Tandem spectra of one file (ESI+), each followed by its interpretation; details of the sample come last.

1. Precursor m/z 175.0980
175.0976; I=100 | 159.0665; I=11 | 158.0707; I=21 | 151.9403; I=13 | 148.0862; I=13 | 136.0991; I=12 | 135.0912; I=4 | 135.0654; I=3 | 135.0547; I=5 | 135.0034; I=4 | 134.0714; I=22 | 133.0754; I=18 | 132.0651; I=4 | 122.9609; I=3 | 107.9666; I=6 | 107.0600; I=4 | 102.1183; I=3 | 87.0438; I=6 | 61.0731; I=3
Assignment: Ion formula probably C9H11N4+. Estimated probability 0.58. It comes off at 6.4 min.
Peak formulas, by exact mass: 175.0976 = precursor; 159.0665 = C8H7N4+ (CH4 lost); 158.0707 = C9H8N3+ (NH3 lost); 148.0862 = C8H10N3+ (HCN lost); 135.0912 = C8H11N2+ (CN2 lost); 134.0714 = C7H8N3+ (C2H3N lost); 133.0754 = C8H9N2+ (CH2N2 lost); 107.0600 = C6H7N2+ (C3H4N2 lost)

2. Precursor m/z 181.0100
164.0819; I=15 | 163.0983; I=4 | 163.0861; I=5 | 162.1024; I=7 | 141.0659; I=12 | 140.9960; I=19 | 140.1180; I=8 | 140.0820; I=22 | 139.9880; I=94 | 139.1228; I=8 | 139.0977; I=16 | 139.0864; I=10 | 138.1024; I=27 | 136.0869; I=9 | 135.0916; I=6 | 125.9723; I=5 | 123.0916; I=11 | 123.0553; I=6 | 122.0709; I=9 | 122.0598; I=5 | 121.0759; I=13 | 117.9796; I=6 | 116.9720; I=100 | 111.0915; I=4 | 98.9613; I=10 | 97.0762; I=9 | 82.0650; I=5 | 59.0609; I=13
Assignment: Formula: undetermined. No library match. It comes off at 7.5 min.

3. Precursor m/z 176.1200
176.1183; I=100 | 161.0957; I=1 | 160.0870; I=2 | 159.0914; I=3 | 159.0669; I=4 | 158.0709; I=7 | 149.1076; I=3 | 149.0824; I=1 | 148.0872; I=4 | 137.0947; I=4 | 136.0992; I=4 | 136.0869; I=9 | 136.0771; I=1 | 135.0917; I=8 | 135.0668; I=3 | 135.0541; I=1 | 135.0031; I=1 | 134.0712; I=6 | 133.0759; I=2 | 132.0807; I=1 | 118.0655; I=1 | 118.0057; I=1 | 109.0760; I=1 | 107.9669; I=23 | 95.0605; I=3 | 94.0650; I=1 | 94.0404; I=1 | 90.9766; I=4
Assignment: Ion formula probably C10H14N3+. Estimated probability 0.88. It comes off at 7.6 min.
Peak formulas, by exact mass: 176.1183 = precursor; 160.0870 = C9H10N3+ (CH4 lost); 159.0914 = C10H11N2+ (NH3 lost); 149.1076 = C9H13N2+ (HCN lost); 148.0872 = C8H10N3+ (C2H4 lost); 137.0947 = C7H11N3+•; 136.0992 = C8H12N2+•; 136.0869 = C7H10N3+ (C3H4 lost); 135.0917 = C8H11N2+ (C2H3N lost); 134.0712 = C7H8N3+ (C3H6 lost); 133.0759 = C8H9N2+ (C2H5N lost); 132.0807 = C9H10N+ (CH4N2 lost); 109.0760 = C6H9N2+ (C4H5N lost); 95.0605 = C5H7N2+ (C5H7N lost); 94.0650 = C6H8N+ (C4H6N2 lost); 94.0404 = C4H4N3+ (C6H10 lost)

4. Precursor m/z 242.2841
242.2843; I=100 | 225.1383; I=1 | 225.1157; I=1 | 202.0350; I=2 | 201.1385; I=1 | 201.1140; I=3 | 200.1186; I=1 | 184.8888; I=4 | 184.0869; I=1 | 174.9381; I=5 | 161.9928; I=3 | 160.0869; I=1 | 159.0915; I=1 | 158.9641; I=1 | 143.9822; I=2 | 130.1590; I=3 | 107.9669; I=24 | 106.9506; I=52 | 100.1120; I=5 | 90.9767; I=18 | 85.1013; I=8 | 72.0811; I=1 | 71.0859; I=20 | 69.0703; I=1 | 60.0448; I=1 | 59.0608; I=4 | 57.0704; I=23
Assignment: Composition C16H36N+; not identified further. It comes off at 7.7 min.

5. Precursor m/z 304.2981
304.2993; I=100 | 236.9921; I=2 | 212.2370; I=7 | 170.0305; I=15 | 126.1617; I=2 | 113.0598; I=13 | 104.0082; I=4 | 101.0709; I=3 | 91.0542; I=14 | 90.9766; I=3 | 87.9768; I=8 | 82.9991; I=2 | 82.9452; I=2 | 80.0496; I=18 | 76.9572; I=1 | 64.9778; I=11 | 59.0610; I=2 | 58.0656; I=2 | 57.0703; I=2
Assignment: Likely Benzododecinium, CCCCCCCCCCCC[N+](C)(C)Cc1ccccc1 or a close isomer (C21H38N, [M]+). It comes off at 6.8 min.

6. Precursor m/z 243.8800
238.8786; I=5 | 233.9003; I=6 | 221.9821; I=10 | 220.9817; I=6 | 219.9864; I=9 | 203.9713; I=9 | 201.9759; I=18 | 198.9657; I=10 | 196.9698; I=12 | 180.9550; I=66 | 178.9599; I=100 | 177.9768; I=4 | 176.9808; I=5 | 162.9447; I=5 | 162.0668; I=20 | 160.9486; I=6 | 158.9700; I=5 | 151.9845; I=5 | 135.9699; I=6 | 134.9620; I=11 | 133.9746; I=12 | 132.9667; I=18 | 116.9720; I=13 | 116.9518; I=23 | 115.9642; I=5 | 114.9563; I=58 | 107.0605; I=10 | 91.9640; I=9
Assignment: Likely inorganic or metal-containing ion. Estimated probability 0.80. It comes off at 6.3 min.

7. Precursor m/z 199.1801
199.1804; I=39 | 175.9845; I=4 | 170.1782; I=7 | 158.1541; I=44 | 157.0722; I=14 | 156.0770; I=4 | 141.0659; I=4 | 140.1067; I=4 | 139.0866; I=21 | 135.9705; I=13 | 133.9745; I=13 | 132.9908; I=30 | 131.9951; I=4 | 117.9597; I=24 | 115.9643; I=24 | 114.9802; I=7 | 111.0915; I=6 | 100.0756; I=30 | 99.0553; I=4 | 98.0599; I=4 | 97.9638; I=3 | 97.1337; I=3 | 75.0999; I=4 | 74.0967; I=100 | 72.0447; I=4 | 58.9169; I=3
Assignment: Ion formula probably C11H23N2O+. Estimated probability 0.78. It comes off at 6.3 min.
Peak formulas, by exact mass: 199.1804 = precursor; 158.1541 = C9H20NO+ (C2H3N lost); 111.0915 = C6H11N2+ (C5H12O lost); 100.0756 = C5H10NO+ (C6H13N lost); 99.0553 = C4H7N2O+; 74.0967 = C4H12N+

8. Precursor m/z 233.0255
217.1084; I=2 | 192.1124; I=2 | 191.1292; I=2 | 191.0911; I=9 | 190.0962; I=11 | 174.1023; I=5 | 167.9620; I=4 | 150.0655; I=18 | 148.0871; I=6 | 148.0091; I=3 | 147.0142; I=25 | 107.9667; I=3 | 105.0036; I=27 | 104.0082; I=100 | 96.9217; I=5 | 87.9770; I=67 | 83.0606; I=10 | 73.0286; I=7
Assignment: Fragments with one fitting formula: 73.0286 C3H5O2+. Formula: undetermined. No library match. It comes off at 7.0 min.

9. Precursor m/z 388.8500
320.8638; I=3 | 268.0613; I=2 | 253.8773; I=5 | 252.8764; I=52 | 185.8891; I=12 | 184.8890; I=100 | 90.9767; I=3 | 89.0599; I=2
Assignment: Likely inorganic or metal-containing ion. Estimated probability 0.80. It comes off at 7.7 min.

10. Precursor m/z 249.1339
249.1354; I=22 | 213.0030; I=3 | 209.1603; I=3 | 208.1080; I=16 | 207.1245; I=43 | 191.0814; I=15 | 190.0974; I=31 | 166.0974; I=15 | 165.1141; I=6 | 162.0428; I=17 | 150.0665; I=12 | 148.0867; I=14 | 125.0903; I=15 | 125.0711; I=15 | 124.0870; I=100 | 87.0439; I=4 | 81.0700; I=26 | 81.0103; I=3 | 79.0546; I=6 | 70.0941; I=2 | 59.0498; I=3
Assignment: Ion formula probably C12H17N4O2+. This ion alone may not settle the call. Estimated probability 0.74. It comes off at 6.4 min.
Peak formulas, by exact mass: 249.1354 = precursor; 208.1080 = C10H14N3O2+ (C2H3N lost); 207.1245 = C10H15N4O+ (C2H2O lost); 191.0814 = C10H11N2O2+ (C2H6N2 lost); 190.0974 = C10H12N3O+ (C2H5NO lost); 166.0974 = C8H12N3O+ (C4H5NO lost); 165.1141 = C8H13N4+ (C4H4O2 lost); 162.0428 = C8H6N2O2+•; 150.0665 = C7H8N3O+ (C5H9NO lost); 148.0867 = C8H10N3+; 125.0711 = C6H9N2O+; 124.0870 = C6H10N3+; 81.0700 = C6H9+; 79.0546 = C6H7+

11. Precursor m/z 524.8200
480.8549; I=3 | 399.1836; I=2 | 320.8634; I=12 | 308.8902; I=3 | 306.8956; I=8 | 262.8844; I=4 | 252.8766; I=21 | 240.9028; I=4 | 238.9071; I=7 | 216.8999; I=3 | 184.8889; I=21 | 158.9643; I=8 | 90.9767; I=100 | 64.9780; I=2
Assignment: Likely inorganic or metal-containing ion. Estimated probability 0.80. It comes off at 7.7 min.

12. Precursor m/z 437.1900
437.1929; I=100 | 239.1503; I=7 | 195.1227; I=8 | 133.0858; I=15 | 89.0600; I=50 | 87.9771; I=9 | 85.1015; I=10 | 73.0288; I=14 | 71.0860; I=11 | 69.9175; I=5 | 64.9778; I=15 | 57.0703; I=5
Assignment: Fragments with one fitting formula: 89.0600 C4H9O2+, 85.1015 C6H13+, 73.0288 C3H5O2+, 71.0860 C5H11+, 57.0703 C4H9+. Often a marker: 89.0600 (polyethylene glycol unit); isomers are possible. Formula candidates: C19H30N2NaO8+ (score 0.26, explains 84%). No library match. It comes off at 6.5 min.

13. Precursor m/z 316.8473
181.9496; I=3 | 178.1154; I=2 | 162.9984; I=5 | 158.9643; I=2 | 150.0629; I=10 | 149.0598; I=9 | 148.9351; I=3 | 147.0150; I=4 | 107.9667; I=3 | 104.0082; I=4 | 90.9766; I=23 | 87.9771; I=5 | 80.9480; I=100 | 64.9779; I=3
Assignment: Likely inorganic or metal-containing ion. Estimated probability 0.80. It comes off at 6.9 min.

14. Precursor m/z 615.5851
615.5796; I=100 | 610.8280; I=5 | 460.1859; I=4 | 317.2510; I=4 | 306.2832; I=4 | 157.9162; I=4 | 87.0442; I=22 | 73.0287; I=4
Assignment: Fragments with one fitting formula: 87.0442 C4H7O2+, 73.0287 C3H5O2+. Formula: undetermined. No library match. It comes off at 6.4 min.

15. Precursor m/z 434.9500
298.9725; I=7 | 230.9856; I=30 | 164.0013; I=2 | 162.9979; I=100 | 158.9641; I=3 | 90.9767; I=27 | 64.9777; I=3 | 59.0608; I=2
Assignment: Likely inorganic or metal-containing ion. Estimated probability 0.80. It comes off at 7.6 min.

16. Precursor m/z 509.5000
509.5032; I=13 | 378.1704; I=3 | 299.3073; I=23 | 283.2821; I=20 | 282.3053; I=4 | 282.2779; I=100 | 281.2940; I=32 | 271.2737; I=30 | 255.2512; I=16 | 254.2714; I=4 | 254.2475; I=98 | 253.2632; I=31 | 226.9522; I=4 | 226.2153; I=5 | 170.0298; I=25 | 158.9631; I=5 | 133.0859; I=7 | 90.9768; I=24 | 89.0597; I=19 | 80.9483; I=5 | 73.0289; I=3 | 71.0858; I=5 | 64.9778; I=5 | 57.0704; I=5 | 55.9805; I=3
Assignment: Likely N-[2-(tetradecanoylamino)ethyl]hexadecanamide, CCCCCCCCCCCCCCCC(=O)NCCNC(=O)CCCCCCCCCCCCC or a close isomer (C32H64N2O2, [M+H]+). Estimated probability 0.77. It comes off at 6.9 min.
Ranked candidates for C32H64N2O2 [M+H]+: N-[2-(tetradecanoylamino)ethyl]hexadecanamide, CCCCCCCCCCCCCCCC(=O)NCCNC(=O)CCCCCCCCCCCCC 0.77; something else 0.23
Peak formulas, by exact mass: 509.5032 = precursor; 299.3073 = C18H39N2O+; 282.2779 = C18H36NO+; 281.2940 = C18H37N2+; 271.2737 = C16H35N2O+; 254.2475 = C16H32NO+; 253.2632 = C16H33N2+; 226.2153 = C14H28NO+; 71.0858 = C5H11+; 57.0704 = C4H9+

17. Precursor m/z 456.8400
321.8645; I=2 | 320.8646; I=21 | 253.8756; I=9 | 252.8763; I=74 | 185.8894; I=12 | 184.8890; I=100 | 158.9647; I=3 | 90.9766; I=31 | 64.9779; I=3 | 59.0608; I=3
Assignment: Likely inorganic or metal-containing ion. Estimated probability 0.80. It comes off at 7.7 min.

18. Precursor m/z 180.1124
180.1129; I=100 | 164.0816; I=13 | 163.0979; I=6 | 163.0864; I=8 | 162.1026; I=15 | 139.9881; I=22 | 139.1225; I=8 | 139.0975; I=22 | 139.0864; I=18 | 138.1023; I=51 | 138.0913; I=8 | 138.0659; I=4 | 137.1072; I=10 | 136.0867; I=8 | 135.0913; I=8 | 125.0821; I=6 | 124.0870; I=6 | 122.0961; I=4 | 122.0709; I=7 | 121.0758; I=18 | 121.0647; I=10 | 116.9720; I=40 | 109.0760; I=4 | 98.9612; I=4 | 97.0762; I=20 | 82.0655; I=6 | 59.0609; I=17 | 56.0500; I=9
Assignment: Ion formula probably C9H14N3O+. Estimated probability 0.75. It comes off at 7.7 min.
Peak formulas, by exact mass: 180.1129 = precursor; 164.0816 = C8H10N3O+ (CH4 lost); 163.0864 = C9H11N2O+ (NH3 lost); 162.1026 = C9H12N3+ (H2O lost); 139.0864 = C7H11N2O+ (C2H3N lost); 138.1023 = C7H12N3+ (C2H2O lost); 138.0913 = C8H12NO+ (CH2N2 lost); 138.0659 = C6H8N3O+ (C3H6 lost); 137.1072 = C8H13N2+ (HNCO lost); 136.0867 = C7H10N3+ (C2H4O lost); 135.0913 = C8H11N2+ (CH3NO lost); 124.0870 = C6H10N3+ (C3H4O lost); 122.0961 = C8H12N+ (CH2N2O lost); 122.0709 = C6H8N3+ (C3H6O lost); 121.0758 = C7H9N2+ (C2H5NO lost); 121.0647 = C8H9O+ (CH5N3 lost); 109.0760 = C6H9N2+ (C3H5NO lost); 97.0762 = C5H9N2+ (C4H5NO lost); 82.0655 = C5H8N+ (C4H6N2O lost); 59.0609 = C2H7N2+; 56.0500 = C3H6N+

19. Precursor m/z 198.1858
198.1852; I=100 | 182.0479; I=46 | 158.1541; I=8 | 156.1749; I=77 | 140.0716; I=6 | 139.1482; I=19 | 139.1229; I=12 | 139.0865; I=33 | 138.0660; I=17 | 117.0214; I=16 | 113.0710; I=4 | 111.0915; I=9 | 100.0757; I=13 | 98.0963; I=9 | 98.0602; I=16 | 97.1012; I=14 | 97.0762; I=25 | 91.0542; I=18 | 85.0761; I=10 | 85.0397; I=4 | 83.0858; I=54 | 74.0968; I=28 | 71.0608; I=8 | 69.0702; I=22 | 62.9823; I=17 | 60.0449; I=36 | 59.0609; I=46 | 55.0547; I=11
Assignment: C12H24NO+; most likely C12H23NO as [M+H]+. No structure assigned. Estimated probability 0.78. It comes off at 7.7 min.
Peak formulas, by exact mass: 198.1852 = precursor; 158.1541 = C9H20NO+ (C3H4 lost); 156.1749 = C10H22N+ (C2H2O lost); 139.1482 = C10H19+ (C2H5NO lost); 100.0757 = C5H10NO+ (C7H14 lost); 98.0963 = C6H12N+; 98.0602 = C5H8NO+; 97.1012 = C7H13+; 91.0542 = C7H7+; 83.0858 = C6H11+; 74.0968 = C4H12N+; 69.0702 = C5H9+; 60.0449 = C2H6NO+; 55.0547 = C4H7+

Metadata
Acquired on: Q Exactive
Sample: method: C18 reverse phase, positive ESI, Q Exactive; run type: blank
Keywords: SEED, untargeted metabolomics, fecal
MassIVE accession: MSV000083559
